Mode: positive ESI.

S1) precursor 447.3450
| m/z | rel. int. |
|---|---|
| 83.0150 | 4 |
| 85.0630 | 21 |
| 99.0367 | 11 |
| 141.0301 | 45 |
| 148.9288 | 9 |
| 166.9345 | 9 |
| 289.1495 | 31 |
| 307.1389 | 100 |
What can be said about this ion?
Ion formula probably C28H47O4+. This scan alone may not settle the call. Some main peaks are unassigned, so the spectrum may be mixed. RT = 44.4 min

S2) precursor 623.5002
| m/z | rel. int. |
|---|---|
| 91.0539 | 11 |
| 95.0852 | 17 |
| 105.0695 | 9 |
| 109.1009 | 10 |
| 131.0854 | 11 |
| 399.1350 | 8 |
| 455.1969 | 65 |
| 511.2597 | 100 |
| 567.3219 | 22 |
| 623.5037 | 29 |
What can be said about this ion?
Ion formula probably C41H67O4+. This scan alone may not settle the call. Some main peaks are unassigned, so the spectrum may be mixed. RT = 43.3 min

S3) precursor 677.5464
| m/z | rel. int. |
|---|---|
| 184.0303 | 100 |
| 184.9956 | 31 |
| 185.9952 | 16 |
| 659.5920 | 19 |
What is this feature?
Reads as inorganic or metal-containing ion. This scan alone may not settle the call. (p = 0.78). RT = 44.4 min

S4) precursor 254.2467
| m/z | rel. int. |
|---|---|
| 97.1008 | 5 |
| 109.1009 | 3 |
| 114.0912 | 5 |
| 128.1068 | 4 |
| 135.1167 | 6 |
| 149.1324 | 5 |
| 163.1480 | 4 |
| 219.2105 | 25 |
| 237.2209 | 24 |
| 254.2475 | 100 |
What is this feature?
A weak lead: FA 16:1 amide, C16H31NO, [M+H]+. (p = 0.56). RT = 43.9 min.
Annotated peaks: 97.1008 = C7H13+; 109.1009 = C8H13+; 114.0912 = C6H12NO+; 128.1068 = C7H14NO+; 135.1167 = C10H15+; 219.2105 = C16H27+ loss of H2O + NH3; 237.2209 = C16H29O+ loss of NH3; 254.2475 = precursor

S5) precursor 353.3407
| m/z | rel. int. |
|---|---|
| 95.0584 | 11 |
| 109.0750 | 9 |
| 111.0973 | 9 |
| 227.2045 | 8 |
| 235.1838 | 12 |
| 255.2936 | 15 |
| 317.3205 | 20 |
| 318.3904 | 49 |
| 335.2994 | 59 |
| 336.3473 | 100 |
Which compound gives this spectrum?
Composition C23H45O2+; not identified further. This scan alone may not settle the call. Some main peaks are unassigned, so the spectrum may be mixed. RT = 43.9 min

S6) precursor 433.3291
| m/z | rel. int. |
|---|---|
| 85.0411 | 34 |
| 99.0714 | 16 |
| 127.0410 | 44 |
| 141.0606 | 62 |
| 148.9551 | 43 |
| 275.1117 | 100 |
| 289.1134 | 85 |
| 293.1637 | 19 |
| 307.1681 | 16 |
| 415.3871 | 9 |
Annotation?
Ion formula probably C27H45O4+. This scan alone may not settle the call. Some main peaks are unassigned, so the spectrum may be mixed. RT = 44.3 min

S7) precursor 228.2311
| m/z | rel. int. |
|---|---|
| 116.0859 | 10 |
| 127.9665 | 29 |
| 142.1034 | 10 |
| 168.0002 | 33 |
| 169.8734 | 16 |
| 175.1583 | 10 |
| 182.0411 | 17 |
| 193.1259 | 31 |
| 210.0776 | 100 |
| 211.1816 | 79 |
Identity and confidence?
Ion formula probably C14H30NO+. This scan alone may not settle the call. Some main peaks are unassigned, so the spectrum may be mixed. RT = 44.1 min

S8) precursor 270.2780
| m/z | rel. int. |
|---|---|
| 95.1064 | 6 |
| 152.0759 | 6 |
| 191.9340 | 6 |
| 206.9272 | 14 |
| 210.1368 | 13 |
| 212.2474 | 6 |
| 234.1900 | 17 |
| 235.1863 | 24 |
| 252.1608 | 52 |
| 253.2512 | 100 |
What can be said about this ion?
Ion formula probably C17H36NO+. RT = 42.4 min

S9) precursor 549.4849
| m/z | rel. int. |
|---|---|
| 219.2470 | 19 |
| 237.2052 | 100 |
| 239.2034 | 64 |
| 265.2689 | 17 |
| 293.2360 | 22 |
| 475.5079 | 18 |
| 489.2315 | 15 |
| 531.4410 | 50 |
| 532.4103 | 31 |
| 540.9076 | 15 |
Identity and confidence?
Composition C35H65O4+; not identified further. This scan alone may not settle the call. RT = 42.8 min

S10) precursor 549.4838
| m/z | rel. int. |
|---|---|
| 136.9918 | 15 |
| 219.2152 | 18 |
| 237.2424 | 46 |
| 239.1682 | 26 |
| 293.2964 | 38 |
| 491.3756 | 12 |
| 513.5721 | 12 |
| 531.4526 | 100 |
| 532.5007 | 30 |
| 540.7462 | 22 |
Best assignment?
Composition C35H65O4+; not identified further. This scan alone may not settle the call. Some main peaks are unassigned, so the spectrum may be mixed. RT = 43.9 min

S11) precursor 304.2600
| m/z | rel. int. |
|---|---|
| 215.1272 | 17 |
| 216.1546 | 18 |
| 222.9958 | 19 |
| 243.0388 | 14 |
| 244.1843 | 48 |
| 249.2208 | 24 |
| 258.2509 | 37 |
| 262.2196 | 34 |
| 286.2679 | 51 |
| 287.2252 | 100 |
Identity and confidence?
Composition C18H35NNaO+; not identified further. This ion alone may not settle the call. Some main peaks are unassigned, so the spectrum may be mixed. RT = 43.6 min

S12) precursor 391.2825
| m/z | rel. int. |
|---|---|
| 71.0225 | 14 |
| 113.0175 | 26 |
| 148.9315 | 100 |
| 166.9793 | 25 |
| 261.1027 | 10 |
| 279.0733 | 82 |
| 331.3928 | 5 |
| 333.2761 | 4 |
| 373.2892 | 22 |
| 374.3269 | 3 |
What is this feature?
Ion formula probably C24H39O4+. This scan alone may not settle the call. Some main peaks are unassigned, so the spectrum may be mixed. RT = 43.3 min

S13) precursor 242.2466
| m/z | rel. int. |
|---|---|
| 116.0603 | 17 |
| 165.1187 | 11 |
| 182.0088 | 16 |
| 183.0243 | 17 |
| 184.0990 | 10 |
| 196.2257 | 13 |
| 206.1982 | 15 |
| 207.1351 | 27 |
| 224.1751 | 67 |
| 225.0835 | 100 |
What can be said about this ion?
Ion formula probably C15H32NO+. This scan alone may not settle the call. Some main peaks are unassigned, so the spectrum may be mixed. RT = 43.2 min

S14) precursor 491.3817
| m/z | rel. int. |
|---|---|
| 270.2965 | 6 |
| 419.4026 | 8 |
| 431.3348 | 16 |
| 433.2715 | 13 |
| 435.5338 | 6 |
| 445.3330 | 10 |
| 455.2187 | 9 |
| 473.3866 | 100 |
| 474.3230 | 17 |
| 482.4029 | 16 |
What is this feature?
Composition C29H51N2O4+; not identified further. This scan alone may not settle the call. RT = 42.8 min

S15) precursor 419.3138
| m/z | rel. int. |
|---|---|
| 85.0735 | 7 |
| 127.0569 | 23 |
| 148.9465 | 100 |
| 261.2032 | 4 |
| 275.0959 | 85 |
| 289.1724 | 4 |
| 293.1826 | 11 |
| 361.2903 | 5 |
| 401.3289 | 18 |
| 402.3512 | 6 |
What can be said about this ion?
Composition C26H43O4+; not identified further. This scan alone may not settle the call. Some main peaks are unassigned, so the spectrum may be mixed. RT = 43.7 min

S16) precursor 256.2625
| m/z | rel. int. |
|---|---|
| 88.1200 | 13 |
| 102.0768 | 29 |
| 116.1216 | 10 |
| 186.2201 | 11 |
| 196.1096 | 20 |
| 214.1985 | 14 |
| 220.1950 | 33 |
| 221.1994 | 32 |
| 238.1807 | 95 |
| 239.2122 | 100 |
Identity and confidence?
Ion formula probably C16H34NO+. This scan alone may not settle the call. Some main peaks are unassigned, so the spectrum may be mixed. RT = 43.5 min

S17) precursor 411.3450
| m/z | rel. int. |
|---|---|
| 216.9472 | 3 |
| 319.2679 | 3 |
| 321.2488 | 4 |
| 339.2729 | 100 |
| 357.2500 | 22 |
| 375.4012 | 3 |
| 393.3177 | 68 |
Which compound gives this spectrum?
Ion formula probably C25H47O4+. This scan alone may not settle the call. Some main peaks are unassigned, so the spectrum may be mixed. RT = 43.7 min

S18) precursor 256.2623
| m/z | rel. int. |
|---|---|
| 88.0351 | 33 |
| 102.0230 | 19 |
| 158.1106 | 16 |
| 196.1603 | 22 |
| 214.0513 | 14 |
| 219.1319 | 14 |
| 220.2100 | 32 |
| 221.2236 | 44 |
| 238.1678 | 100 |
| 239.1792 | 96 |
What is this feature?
Ion formula probably C16H34NO+. This scan alone may not settle the call. Some main peaks are unassigned, so the spectrum may be mixed. RT = 42.5 min

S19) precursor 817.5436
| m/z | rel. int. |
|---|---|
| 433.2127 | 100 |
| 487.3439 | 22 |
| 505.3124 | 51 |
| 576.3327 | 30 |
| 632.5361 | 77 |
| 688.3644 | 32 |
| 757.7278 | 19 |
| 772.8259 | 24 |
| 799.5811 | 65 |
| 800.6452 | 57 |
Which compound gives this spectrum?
Ion formula probably C46H78N2O8P+. This scan alone may not settle the call. RT = 42.7 min

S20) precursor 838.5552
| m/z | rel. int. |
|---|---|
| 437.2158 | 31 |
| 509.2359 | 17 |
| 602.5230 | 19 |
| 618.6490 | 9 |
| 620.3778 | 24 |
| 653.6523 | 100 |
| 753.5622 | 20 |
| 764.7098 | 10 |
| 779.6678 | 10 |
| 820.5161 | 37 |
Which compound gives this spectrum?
Ion formula probably C46H81NO10P+. This scan alone may not settle the call. Some main peaks are unassigned, so the spectrum may be mixed. RT = 42.7 min

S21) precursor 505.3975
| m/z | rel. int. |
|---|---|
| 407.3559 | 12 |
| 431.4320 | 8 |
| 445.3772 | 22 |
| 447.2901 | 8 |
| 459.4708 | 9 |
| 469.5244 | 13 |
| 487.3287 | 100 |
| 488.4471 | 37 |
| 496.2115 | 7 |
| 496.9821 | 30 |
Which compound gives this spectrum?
Ion formula probably C30H53N2O4+. This scan alone may not settle the call. RT = 43.8 min

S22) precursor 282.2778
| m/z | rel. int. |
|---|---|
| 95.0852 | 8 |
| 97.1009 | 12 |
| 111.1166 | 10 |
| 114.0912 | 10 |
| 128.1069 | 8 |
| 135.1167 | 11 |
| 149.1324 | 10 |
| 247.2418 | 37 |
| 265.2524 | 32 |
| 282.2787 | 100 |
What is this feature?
A weak lead: FA 18:1 amide, C18H35NO, [M+H]+. (p = 0.61). RT = 44.2 min.
Annotated peaks: 95.0852 = C7H11+; 97.1009 = C7H13+; 111.1166 = C8H15+; 114.0912 = C6H12NO+; 128.1069 = C7H14NO+; 135.1167 = C10H15+; 149.1324 = C11H17+; 247.2418 = C18H31+ loss of H2O + NH3; 265.2524 = C18H33O+ loss of NH3; 282.2787 = precursor

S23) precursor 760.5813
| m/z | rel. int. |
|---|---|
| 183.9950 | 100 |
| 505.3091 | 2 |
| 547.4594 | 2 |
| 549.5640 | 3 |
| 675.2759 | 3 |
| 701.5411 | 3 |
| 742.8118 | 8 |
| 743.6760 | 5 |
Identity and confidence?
Probably PC 34:1, C42H82NO8P, as [M+H]+. (p = 0.74). RT = 43.6 min

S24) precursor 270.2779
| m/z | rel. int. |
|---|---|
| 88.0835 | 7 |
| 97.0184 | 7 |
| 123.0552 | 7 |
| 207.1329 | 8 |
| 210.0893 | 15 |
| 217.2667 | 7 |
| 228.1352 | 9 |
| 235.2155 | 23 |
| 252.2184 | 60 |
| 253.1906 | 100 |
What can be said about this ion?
Ion formula probably C17H36NO+. This scan alone may not settle the call. Some main peaks are unassigned, so the spectrum may be mixed. RT = 43.4 min

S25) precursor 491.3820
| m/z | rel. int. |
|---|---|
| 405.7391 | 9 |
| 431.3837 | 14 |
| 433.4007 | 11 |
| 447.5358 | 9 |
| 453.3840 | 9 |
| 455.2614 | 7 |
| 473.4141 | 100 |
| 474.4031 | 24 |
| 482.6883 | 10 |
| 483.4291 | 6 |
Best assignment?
Ion formula probably C29H51N2O4+. This scan alone may not settle the call. RT = 43.8 min

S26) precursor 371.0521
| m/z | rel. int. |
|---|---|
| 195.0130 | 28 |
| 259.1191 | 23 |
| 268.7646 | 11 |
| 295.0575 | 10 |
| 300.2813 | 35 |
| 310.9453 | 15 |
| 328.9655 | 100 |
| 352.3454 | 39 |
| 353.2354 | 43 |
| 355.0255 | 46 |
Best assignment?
Reads as metal adduct ion. This scan alone may not settle the call. (p = 0.76). RT = 42.9 min

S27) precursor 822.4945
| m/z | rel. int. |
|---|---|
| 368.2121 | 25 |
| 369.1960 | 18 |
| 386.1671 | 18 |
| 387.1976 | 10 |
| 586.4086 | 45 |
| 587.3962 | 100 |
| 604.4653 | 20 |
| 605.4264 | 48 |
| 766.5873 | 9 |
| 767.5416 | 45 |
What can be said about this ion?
C48H69N3NaO7+; most likely C48H69N3O7 as [M+Na]+. No structure assigned. This scan alone may not settle the call. (p = 0.79). RT = 42.7 min.
Structure candidates for C48H69N3O7 [M+Na]+, most likely first: CC(C)(C)c1cc(Cn2c(=O)n(Cc3cc(C(C)(C)C)c(O)c(C(C)(C)C)c3)c(=O)n(Cc3cc(C(C)(C)C)c(O)c(C(C)(C)CO)c3)c2=O)cc(C(C)(C)C)c1O (in silico), p=5%; CC(C)(C)c1cc(Cn2c(=O)n(Cc3cc(C(C)(C)C)c(O)c(C(C)(C)C)c3)c(=O)n(C(O)c3cc(C(C)(C)C)c(O)c(C(C)(C)C)c3)c2=O)cc(C(C)(C)C)c1O (in silico), p=3%; CC(C)(C)c1cc(Cn2c(=O)n(Cc3cc(C(C)(C)C)c(O)c(C(C)(C)C)c3)c(=O)n(Cc3cc(C(C)(C)C)c(O)c(C(C)(C)C)c3O)c2=O)cc(C(C)(C)C)c1O (in silico), p=3%; other, p=89%
Annotated peaks: 368.2121 = C25H26N3+; 369.1960 = C25H25N2O+; 386.1671 = C18H25N3NaO5+; 587.3962 = C39H52N2NaO+; 605.4264 = C36H58N2NaO4+

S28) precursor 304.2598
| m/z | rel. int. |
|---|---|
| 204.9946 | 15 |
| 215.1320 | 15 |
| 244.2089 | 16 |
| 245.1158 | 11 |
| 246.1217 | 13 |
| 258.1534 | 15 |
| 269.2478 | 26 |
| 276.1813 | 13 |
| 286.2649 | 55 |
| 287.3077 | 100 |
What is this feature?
Composition C18H35NNaO+; not identified further. This ion alone may not settle the call. Some main peaks are unassigned, so the spectrum may be mixed. RT = 42.6 min

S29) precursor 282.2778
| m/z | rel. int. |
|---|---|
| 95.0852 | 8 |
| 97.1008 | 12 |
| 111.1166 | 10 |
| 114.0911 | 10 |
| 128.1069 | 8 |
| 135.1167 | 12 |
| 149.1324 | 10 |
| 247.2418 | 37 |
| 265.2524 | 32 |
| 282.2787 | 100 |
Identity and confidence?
A weak lead: FA 18:1 amide, C18H35NO, [M+H]+. (p = 0.61). RT = 43.2 min.
Annotated peaks: 95.0852 = C7H11+; 97.1008 = C7H13+; 111.1166 = C8H15+; 114.0911 = C6H12NO+; 128.1069 = C7H14NO+; 135.1167 = C10H15+; 149.1324 = C11H17+; 247.2418 = C18H31+ loss of H2O + NH3; 265.2524 = C18H33O+ loss of NH3; 282.2787 = precursor

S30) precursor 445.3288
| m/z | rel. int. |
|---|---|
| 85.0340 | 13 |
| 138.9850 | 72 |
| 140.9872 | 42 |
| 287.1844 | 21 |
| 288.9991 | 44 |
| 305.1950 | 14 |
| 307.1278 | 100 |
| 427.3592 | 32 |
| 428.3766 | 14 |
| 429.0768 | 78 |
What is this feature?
Ion formula probably C28H45O4+. This scan alone may not settle the call. Some main peaks are unassigned, so the spectrum may be mixed. RT = 43.5 min

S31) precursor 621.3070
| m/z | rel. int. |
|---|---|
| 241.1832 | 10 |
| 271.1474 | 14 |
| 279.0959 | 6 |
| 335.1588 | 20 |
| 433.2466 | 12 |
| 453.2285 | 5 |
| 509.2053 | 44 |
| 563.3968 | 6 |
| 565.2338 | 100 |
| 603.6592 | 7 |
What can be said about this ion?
Composition C33H51O7P2+; not identified further. This scan alone may not settle the call. Some main peaks are unassigned, so the spectrum may be mixed. RT = 42.4 min

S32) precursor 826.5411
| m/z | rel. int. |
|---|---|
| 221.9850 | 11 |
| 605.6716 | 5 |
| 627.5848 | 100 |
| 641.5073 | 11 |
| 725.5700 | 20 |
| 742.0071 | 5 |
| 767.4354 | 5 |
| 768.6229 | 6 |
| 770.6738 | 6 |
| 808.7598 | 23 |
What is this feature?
A weak lead: PI 32:1, C41H77O13P, [M+NH4]+. This ion alone may not settle the call. (p = 0.69). RT = 42.9 min

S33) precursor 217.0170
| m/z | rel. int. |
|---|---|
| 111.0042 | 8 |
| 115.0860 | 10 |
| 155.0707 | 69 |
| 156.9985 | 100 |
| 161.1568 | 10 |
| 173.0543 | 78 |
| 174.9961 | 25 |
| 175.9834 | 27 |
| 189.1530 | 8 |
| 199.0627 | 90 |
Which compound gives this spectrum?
No confident match or formula. RT = 44.3 min

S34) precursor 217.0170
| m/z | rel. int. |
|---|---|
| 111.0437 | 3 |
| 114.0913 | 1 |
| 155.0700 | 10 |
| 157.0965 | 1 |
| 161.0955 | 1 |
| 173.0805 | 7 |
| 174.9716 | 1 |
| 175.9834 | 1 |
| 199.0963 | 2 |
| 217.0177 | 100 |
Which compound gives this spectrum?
Fragments with one fitting formula: 111.0437 C6H7O2+. RT = 43.2 min

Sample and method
Species: Homo sapiens
MS platform: LTQ Orbitrap Velos
Treatment: MERS-CoV expressing RFP infection
Time: 7 hours
Method: lipidomics, positive mode
Material: Calu-3 2B4 cells
Project: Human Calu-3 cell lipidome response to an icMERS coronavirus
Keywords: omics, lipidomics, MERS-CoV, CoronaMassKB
